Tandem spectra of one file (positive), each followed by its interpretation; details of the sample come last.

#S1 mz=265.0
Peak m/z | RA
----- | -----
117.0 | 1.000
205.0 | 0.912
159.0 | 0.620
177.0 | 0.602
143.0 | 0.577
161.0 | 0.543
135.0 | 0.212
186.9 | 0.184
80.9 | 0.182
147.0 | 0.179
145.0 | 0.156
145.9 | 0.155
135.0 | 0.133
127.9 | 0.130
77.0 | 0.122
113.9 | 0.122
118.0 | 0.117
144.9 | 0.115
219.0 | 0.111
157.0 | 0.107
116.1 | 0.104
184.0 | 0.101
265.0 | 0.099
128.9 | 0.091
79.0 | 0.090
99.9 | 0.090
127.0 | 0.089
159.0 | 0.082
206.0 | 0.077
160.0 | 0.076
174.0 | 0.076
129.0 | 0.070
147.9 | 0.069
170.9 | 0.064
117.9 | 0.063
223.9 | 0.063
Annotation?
Likely inorganic or metal-containing ion. This scan alone may not settle the call. (p = 0.74). tR 0.7 min.

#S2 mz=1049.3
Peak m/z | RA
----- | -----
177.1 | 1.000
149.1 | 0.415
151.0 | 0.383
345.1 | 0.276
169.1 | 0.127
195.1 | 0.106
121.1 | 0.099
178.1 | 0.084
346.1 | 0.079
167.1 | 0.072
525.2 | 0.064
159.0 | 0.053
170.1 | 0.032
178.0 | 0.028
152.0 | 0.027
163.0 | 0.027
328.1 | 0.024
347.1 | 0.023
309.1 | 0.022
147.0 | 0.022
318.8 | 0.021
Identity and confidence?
Tentative composition C48H57O26+. (p = 0.56). tR 2.4 min.
Structure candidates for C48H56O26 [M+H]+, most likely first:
COc1cc(C=CC(=O)OC2C(COC3OC(C)C(O)C(OC4OCC(O)C(O)C4O)C3O)OC(Oc3c(-c4ccc(O)cc4)oc4cc(O)cc(O)c4c3=O)C(OC3OC(C)C(O)C(O)C3O)C2O)ccc1O, p=15%
COc1cc(C=CC(=O)OC2C(O)C(COC3OC(C)C(O)C(OC4OCC(O)C(O)C4O)C3O)OC(Oc3c(-c4ccc(O)cc4)oc4cc(O)cc(O)c4c3=O)C2OC2OC(C)C(O)C(O)C2O)ccc1O, p=8%
none of these, p=77%

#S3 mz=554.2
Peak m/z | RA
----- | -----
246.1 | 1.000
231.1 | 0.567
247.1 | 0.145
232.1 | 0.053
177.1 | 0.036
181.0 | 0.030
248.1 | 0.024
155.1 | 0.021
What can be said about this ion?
Tentative composition C25H32NO13+. (p = 0.87). tR 2.4 min.

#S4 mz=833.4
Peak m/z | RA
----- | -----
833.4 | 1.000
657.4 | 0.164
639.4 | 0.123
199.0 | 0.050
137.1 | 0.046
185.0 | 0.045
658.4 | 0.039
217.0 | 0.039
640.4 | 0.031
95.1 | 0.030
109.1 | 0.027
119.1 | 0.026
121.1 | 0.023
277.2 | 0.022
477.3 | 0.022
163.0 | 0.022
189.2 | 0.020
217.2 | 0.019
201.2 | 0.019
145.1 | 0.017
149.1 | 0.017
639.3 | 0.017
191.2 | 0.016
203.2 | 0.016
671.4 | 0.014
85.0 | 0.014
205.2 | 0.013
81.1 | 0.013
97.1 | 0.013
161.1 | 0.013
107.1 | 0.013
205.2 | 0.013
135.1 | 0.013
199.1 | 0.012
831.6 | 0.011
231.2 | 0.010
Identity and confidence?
Tentatively CC1(CO)CCC2(C(=O)OC3OC(CO)C(O)C(O)C3O)CCC3(C)C(=CCC4C5(C)CCC(OC6OC(C(=O)O)C(O)C(O)C6O)C(C)(C)C5CCC43C)C2C1 or a related isomer (C42H66O15, [M+Na]+). (p = 0.66). tR 2.6 min.
Structure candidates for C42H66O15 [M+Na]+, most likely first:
CC1(CO)CCC2(C(=O)OC3OC(CO)C(O)C(O)C3O)CCC3(C)C(=CCC4C5(C)CCC(OC6OC(C(=O)O)C(O)C(O)C6O)C(C)(C)C5CCC43C)C2C1, p=66%
Cynarasaponin C, CC1CCC2(C(=O)OC3OC(CO)C(O)C(O)C3O)CCC3(C)C(=CCC4C5(C)CCC(OC6OC(C(=O)O)C(O)C(O)C6O)C(C)(CO)C5CCC43C)C2C1C, p=6%
CC1(C)CC2C3=CCC4C5(C)CCC(OC6OC(C(=O)O)C(O)C(O)C6O)C(C)(C)C5CCC4(C)C3(C)CCC2(C(=O)OC2OC(CO)C(O)C(O)C2O)CC1O, p=5%
Ilexoside xlviii, CC1(C)CCC2(C(=O)OC3OC(CO)C(O)C(O)C3O)CCC3(C)C(=CCC4C5(C)CCC(OC6OC(C(=O)O)C(O)C(O)C6O)C(C)(CO)C5CCC43C)C2C1, p=5%
none of these, p=18%

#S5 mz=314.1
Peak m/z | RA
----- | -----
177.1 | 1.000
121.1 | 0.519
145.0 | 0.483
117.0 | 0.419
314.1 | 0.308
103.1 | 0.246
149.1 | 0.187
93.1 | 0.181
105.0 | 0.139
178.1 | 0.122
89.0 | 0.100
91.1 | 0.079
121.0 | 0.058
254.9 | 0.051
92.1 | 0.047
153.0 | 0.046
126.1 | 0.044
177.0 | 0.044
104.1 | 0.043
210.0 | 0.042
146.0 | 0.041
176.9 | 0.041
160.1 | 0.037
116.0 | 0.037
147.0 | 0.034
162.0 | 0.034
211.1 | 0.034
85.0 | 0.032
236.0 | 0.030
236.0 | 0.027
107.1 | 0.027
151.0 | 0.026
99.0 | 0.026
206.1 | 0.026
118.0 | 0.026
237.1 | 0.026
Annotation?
Tentative composition C18H20NO4+. This scan alone may not settle the call. (p = 0.72). tR 2.6 min.

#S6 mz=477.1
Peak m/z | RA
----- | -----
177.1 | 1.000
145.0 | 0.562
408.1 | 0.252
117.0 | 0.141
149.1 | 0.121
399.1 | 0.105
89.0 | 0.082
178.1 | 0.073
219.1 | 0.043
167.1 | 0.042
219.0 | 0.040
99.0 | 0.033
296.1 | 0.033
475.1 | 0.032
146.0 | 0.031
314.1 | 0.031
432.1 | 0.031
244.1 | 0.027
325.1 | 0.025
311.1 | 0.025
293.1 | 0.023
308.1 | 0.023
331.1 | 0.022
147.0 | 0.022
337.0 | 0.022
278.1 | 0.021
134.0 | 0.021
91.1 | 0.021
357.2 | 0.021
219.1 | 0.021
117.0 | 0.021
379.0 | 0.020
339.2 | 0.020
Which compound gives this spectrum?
Tentative composition C23H25O11+. Likely class: Cinnamic acids and derivatives. (p = 0.80). tR 2.6 min.
Structure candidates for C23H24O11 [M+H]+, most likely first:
COc1cc(C=CC(=O)OCC2OC(Oc3ccccc3C(=O)O)C(O)C(O)C2O)ccc1O, p=16%
none of these, p=84%

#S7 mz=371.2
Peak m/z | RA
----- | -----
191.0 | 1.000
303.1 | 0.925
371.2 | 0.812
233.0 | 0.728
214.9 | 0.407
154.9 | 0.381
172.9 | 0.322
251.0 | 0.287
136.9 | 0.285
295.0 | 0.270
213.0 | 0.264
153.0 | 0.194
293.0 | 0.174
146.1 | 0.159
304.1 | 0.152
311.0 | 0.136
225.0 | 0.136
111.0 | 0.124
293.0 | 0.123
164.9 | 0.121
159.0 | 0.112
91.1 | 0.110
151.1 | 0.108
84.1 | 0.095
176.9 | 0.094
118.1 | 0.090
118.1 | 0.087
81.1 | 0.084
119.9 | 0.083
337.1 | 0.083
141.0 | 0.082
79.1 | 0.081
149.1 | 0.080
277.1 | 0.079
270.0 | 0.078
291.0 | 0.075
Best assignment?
Tentative composition C21H23O6+. This scan alone may not settle the call. tR 2.9 min.

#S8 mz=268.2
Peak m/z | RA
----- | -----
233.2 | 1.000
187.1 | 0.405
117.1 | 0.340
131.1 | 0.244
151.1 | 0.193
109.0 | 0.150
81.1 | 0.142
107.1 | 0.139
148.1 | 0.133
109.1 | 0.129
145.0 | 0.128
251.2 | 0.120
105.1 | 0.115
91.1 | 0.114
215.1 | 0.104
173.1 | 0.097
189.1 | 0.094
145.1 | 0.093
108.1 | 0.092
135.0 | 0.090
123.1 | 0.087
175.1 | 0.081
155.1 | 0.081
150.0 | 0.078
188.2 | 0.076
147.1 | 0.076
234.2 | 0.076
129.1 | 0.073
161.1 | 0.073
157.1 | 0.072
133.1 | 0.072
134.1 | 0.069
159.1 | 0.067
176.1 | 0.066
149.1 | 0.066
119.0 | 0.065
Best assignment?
Tentative composition C15H26NO3+. (p = 0.55). tR 3.2 min.

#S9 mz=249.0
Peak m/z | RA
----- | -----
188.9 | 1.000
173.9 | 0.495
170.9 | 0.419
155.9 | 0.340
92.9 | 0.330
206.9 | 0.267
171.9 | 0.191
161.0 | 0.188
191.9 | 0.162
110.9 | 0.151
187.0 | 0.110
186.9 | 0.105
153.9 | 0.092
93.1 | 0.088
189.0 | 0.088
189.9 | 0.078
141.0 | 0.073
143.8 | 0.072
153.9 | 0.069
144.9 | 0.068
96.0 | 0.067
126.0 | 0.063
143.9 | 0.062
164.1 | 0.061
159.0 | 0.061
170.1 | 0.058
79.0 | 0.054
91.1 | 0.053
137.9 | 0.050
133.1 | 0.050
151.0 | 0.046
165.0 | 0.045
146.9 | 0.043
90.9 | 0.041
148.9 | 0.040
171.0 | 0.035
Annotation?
Likely inorganic or metal-containing ion. This scan alone may not settle the call. (p = 0.70). tR 3.3 min.

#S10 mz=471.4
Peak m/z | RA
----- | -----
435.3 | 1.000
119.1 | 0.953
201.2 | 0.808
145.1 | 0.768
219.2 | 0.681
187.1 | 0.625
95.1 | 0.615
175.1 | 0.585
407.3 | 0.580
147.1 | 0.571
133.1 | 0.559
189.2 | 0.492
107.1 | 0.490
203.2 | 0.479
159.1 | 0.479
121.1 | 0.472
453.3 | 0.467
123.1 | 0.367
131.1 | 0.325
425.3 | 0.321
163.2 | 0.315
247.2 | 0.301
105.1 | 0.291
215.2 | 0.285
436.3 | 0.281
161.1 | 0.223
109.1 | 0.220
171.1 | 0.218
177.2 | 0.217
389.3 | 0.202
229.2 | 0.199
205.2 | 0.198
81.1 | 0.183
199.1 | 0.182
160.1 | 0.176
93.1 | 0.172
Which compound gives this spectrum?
C30H47O4+; most likely C30H46O4 as [M+H]+. No structure assigned. Likely class: Prenol lipids. (p = 0.84). tR 3.6 min.
Structure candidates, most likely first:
C=C(C)C1CCC2(C(=O)O)CCC3(C)C(CCC4C5(C)CCC(=O)C(C)(C)C5C(O)CC43C)C12 as [M+H]+, p=32%
Asiatic Acid, CC1CCC2(C(=O)O)CCC3(C)C(=CCC4C5(C)CC(O)C(O)C(C)(CO)C5CCC43C)C2C1C as [M+H-H2O]+, p=13%
Gypsogenin, CC1(C)CCC2(C(=O)O)CCC3(C)C(=CCC4C5(C)CCC(O)C(C)(C=O)C5CCC43C)C2C1 as [M+H]+, p=5%
6beta-Hydroxy-3-oxo-12-oleanen-28-oic acid, CC1(C)CCC2(C(=O)O)CCC3(C)C(=CCC4C5(C)CCC(=O)C(C)(C)C5C(O)CC43C)C2C1 as [M+H]+, p=5%
CC1(C)CCC2(C(=O)O)CCC3(C)C(=CCC4C5(C)C6OC6C(O)C(C)(C)C5CCC43C)C2C1 as [M+H]+, p=4%
none of these, p=41%

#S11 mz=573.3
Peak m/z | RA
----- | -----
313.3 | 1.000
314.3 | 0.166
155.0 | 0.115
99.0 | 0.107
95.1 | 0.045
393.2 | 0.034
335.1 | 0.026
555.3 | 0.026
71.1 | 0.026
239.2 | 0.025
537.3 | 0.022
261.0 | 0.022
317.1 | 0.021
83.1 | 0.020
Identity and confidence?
Likely the lipid LPI 16:0 (C25H49O12P, [M+H]+). (p = 0.89). tR 3.8 min.

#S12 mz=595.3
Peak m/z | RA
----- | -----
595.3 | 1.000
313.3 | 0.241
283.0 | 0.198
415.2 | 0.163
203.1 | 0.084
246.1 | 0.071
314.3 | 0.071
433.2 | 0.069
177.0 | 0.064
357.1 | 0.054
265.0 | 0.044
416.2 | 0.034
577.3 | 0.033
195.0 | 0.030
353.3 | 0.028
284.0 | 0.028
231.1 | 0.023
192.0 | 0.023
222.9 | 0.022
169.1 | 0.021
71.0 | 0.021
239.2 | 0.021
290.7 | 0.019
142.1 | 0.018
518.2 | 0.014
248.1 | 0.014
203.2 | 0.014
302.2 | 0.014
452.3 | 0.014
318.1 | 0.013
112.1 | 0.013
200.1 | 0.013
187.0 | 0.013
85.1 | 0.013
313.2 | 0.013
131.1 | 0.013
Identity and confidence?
Likely the lipid LPI 16:0 (C25H49O12P, [M+Na]+). (p = 0.79). tR 3.8 min.

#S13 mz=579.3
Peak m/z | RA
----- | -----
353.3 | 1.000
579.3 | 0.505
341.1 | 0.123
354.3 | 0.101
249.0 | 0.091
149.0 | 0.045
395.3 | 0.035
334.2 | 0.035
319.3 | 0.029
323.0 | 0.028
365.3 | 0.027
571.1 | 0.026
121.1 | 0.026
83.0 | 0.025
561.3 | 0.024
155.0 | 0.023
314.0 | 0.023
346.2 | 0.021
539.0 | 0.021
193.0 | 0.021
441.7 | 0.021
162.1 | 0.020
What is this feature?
Likely the lipid SQMG 16:0 (C25H48O11S, [M+Na]+). (p = 0.71). tR 3.9 min.

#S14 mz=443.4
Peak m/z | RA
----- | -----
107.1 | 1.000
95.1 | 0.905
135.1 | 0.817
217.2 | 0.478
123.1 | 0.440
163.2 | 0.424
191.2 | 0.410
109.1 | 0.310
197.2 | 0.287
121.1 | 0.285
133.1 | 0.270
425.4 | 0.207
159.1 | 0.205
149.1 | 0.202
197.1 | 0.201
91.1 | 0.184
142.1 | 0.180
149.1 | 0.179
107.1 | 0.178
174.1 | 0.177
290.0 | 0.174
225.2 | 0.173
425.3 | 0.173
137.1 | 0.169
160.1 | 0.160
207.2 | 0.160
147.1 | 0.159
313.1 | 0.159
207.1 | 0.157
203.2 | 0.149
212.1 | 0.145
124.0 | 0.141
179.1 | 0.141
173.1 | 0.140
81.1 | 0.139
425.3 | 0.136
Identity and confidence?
Ion formula C30H51O2+; adduct and structure open. tR 4.3 min.

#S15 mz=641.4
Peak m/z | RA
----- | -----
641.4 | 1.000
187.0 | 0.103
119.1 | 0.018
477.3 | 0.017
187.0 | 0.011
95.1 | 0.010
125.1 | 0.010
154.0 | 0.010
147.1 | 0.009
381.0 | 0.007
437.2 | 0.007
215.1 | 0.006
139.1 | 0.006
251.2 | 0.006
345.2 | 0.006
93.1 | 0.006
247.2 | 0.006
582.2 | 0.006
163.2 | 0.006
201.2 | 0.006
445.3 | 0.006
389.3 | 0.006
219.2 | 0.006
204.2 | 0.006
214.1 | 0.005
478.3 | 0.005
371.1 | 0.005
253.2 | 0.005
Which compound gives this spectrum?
Tentatively 3-O-cis-Coumaroylmaslinic acid, CC1(C)CCC2(C(=O)O)CCC3(C)C(=CCC4C5(C)CC(O)C(OC(=O)C=Cc6ccc(O)cc6)C(C)(C)C5CCC43C)C2C1 or a related isomer (C39H54O6, [M+Na]+). Another ion of the same compound would help confirm this. (p = 0.51). tR 4.3 min.

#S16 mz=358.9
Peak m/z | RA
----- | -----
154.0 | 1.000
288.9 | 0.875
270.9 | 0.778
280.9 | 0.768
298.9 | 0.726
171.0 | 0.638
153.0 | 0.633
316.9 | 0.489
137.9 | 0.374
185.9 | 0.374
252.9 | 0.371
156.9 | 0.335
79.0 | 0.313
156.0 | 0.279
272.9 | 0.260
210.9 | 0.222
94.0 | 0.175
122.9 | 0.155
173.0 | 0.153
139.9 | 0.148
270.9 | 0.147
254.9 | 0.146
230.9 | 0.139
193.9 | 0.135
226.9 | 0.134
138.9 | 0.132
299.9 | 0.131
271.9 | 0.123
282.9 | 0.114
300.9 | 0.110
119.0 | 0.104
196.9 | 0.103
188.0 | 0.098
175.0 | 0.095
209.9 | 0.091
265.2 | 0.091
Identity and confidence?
Likely inorganic or metal-containing ion. This scan alone may not settle the call. (p = 0.68). tR 4.7 min.

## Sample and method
Mass spectrometer: Maxis II HD Bruker q-TOF
Run type: standard
Project: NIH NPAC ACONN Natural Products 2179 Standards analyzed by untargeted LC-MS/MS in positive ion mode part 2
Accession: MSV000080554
